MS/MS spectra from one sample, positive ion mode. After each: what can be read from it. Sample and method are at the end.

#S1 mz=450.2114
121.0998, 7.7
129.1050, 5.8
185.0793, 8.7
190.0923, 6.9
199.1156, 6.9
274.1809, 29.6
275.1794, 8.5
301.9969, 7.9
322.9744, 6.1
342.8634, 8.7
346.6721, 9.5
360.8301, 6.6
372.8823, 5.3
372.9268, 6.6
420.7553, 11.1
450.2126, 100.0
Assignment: Tentative composition C23H32NO8+. This scan alone may not settle the call. Eluted at 2.3 min.

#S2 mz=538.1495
82.0560, 9.6
149.0742, 9.3 [C5H13N2OS+]
151.1009, 31.9
164.0684, 9.6
182.0793, 9.0
196.0401, 12.0
214.0535, 14.9 [C9H12NO3S+]
215.0537, 13.8 [C13H11OS+]
218.0812, 10.6 [C12H12NO3+]
337.0587, 9.3 [C12H17O9S+]
340.8907, 7.7
340.9159, 8.0
344.9989, 8.0
346.9657, 7.7
365.1326, 8.8 [C21H21N2O2S+]
368.9805, 9.0
390.0865, 100.0 [C15H20NO9S+]
391.0930, 20.5 [C21H15N2O6+]
391.1429, 10.6
442.8150, 8.8
471.3513, 8.5
510.0374, 8.0
Assignment: Tentatively COc1ccc2nc(S(=O)Cc3ncc(COC4OC(C(=O)O)C(O)C(O)C4O)c(OC)c3C)[nH]c2c1 or a related isomer (C23H27N3O10S, [M+H]+). Eluted at 2.5 min.
Ranked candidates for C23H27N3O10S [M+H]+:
- COc1ccc2nc(S(=O)Cc3ncc(COC4OC(C(=O)O)C(O)C(O)C4O)c(OC)c3C)[nH]c2c1: 18%
- COc1ccc2nc(S(=O)Cc3ncc(C(=O)OC4OC(CO)C(O)C(O)C4O)c(OC)c3C)[nH]c2c1 (in silico): 8%
- none of these: 74%

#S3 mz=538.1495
136.0719, 10.6 [C3H10N3O3+]
149.0739, 14.3 [C5H13N2OS+]
151.1002, 44.8 [C9H13NO+•]
157.1168, 11.8
161.0171, 8.4 [C8H5N2S+]
166.0836, 14.6
168.1027, 23.3 [C9H14NO2+]
179.0281, 15.4 [C8H7N2OS+]
196.0437, 24.1 [C9H10NO2S+]
214.0538, 38.4 [C9H12NO3S+]
217.0520, 9.5
343.1169, 8.7
360.1253, 35.6
360.9431, 8.7
390.0903, 100.0 [C21H16N3O3S+]
397.0102, 9.0
397.0308, 12.9
404.8761, 10.1
420.8596, 9.0
437.9765, 9.0
498.9786, 12.9
538.1538, 18.8 [C23H28N3O10S+ precursor]
Assignment: [M+H]+ of C23H27N3O10S; probably COc1ccc2nc(S(=O)Cc3ncc(COC4OC(C(=O)O)C(O)C(O)C4O)c(OC)c3C)[nH]c2c1 or a near isomer. Eluted at 2.5 min.
Ranked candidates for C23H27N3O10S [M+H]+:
- COc1ccc2nc(S(=O)Cc3ncc(COC4OC(C(=O)O)C(O)C(O)C4O)c(OC)c3C)[nH]c2c1: 43%
- COc1ccc2nc(S(=O)Cc3ncc(CO)c(OC)c3C)n(C3OC(C(=O)O)C(O)C(O)C3O)c2c1 (in silico): 3%
- none of these: 54%

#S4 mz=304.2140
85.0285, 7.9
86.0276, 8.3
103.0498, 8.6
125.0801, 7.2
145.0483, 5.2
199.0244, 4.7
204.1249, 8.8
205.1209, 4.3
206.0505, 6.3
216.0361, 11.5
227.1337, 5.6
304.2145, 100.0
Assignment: Ion formula C15H30NO5+; adduct and structure open. This scan alone may not settle the call. Eluted at 2.6 min.

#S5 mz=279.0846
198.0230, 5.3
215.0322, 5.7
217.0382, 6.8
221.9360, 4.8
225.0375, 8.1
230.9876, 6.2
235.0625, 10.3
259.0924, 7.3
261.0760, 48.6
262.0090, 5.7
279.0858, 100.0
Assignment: Tentative composition C12H16NaO6+. This scan alone may not settle the call. Eluted at 2.7 min.

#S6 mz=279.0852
132.0306, 1.1
234.0447, 1.3
251.0549, 2.0
261.0112, 1.5
261.0727, 19.5 [C12H14NaO5+ (H2O lost)]
262.0777, 3.4
270.0720, 1.9
271.0389, 1.8
271.0699, 1.2
277.3409, 2.1
279.0848, 100.0 [C12H16NaO6+ precursor]
Assignment: Tentative composition C12H16NaO6+. Eluted at 2.7 min.

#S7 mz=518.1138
144.0751, 6.4
149.0215, 5.8
203.0405, 12.4
321.1663, 7.0 [C22H22FO+]
324.0740, 60.0 [C14H15ClN3O4+]
325.0744, 17.7
326.0638, 18.7
326.8201, 4.8
327.0663, 6.4
342.0758, 14.9
342.1151, 4.8
344.0802, 15.7
386.9820, 6.4
423.9928, 5.8
433.9450, 6.0
455.0746, 5.2
459.9828, 6.4
464.7577, 5.8
473.0053, 7.6
481.1151, 7.2
515.1503, 5.0
518.1110, 100.0 [C24H22ClFN3O7+ precursor]
Assignment: C24H22ClFN3O7+; most likely C24H21ClFN3O7 as [M+H]+. No structure assigned. Eluted at 2.8 min.
Ranked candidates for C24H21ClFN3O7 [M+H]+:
- 1-hydroxymidazolam beta-glucuronide, O=C(O)C1OC(OCc2ncc3n2-c2ccc(Cl)cc2C(c2ccccc2F)=NC3)C(O)C(O)C1O: 38%
- 4-hydroxymidazolam beta-glucuronide, Cc1ncc2n1-c1ccc(Cl)cc1C(c1ccccc1F)=NC2OC1OC(C(=O)O)C(O)C(O)C1O: 20%
- O=C(O)C1OC(OCc2cnc3n2-c2ccc(Cl)cc2C(c2ccccc2F)=NC3)C(O)C(O)C1O: 11%
- none of these: 31%

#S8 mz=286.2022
85.0282, 39.1 [C4H5O2+]
86.0280, 2.1
117.0903, 3.1 [C6H13O2+]
144.1051, 3.3
203.1823, 6.4
220.9926, 4.3
227.1257, 20.7
228.1200, 2.1
235.1356, 3.9
245.0813, 3.5
253.1047, 2.8
283.0318, 4.0
286.2026, 100.0 [C15H28NO4+ precursor]
Assignment: Ion formula C15H28NO4+; adduct and structure open. This scan alone may not settle the call. Eluted at 2.9 min.

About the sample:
Organism or sample type: Homo sapiens
MS platform: maXis
Preparation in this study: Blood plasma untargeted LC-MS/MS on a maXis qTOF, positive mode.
Study design: Human blood plasma was collected over time after a dose of probe drugs (omeprazole, dextromethorphan, caffeine, midazolam) before and after antibiotic treatment to test how the gut microbiome affects drug metabolism. The data also serve to test ion identity networking.
Clinical group: after antibiotics
Time: 300 min after dosing
Material: blood plasma
Method: LC-MS/MS positive mode maXis
Treatment: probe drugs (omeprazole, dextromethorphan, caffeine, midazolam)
Project: INN - Drug Metabolism Blood
Tags: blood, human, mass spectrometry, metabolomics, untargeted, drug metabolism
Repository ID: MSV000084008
